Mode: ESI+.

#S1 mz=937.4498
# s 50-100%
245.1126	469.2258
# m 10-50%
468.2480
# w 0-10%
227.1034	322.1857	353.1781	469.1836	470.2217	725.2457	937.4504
C42H65N8O16+; most likely C21H32N4O8 as [2M+H]+. No structure assigned. Class: Polypeptides. This ion alone may not settle the call. RT = 556 s

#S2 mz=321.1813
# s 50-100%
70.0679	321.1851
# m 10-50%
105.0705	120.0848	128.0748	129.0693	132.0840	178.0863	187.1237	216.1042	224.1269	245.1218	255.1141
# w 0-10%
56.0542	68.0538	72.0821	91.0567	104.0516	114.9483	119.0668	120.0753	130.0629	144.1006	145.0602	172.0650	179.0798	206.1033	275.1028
Small ions: 145.0602 C5H9N2O3+, 105.0705 C8H9+, 72.0821 C4H10N+. No formula scored well. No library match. RT = 557 s

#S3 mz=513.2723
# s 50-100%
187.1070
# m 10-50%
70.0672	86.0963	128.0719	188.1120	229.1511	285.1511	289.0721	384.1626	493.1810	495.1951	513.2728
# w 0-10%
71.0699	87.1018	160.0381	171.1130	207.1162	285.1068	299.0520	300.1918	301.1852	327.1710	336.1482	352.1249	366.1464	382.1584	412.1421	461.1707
Small ions: 128.0719 C6H10NO2+, 86.0963 C5H12N+. No formula scored well. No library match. RT = 557 s

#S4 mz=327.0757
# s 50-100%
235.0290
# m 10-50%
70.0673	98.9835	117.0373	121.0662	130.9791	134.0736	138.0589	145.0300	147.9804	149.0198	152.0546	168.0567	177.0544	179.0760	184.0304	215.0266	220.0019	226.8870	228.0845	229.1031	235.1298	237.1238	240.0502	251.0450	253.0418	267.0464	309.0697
Small ions: 121.0662 C8H9O+. No formula scored well. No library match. RT = 559 s

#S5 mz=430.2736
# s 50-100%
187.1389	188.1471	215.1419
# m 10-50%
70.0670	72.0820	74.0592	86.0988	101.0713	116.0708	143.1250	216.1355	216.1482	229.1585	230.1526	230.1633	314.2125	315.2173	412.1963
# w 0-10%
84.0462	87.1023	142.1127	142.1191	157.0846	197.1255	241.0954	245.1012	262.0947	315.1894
Small ions: 116.0708 C5H10NO2+, 101.0713 C4H9N2O+, 74.0592 C3H8NO+, 72.0820 C4H10N+. No formula scored well. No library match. RT = 559 s

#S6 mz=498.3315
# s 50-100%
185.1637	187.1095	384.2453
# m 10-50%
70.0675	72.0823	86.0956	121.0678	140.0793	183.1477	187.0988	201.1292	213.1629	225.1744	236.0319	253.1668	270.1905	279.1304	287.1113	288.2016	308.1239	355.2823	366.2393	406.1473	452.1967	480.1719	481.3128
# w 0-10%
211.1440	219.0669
Small ions: 86.0956 C5H12N+. No formula scored well. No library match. RT = 559 s

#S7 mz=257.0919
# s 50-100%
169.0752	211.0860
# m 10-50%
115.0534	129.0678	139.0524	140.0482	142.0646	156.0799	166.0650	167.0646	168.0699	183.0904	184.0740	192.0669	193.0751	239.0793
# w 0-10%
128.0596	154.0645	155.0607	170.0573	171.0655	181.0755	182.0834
C14H13N2O3+; most likely C14H12N2O3 as [M+H]+. No structure assigned. RT = 559 s

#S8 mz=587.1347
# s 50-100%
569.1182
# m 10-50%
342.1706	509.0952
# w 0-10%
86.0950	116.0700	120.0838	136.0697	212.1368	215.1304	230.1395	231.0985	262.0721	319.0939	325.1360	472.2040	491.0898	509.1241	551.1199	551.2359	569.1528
Tentative composition C26H28NaO14+. A better scan would help confirm this. RT = 560 s

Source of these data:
Source given for the study: vinegar
Acquired on: Agilent 5977B,  TripleTOF5600
Material: commercial vinegar
Title: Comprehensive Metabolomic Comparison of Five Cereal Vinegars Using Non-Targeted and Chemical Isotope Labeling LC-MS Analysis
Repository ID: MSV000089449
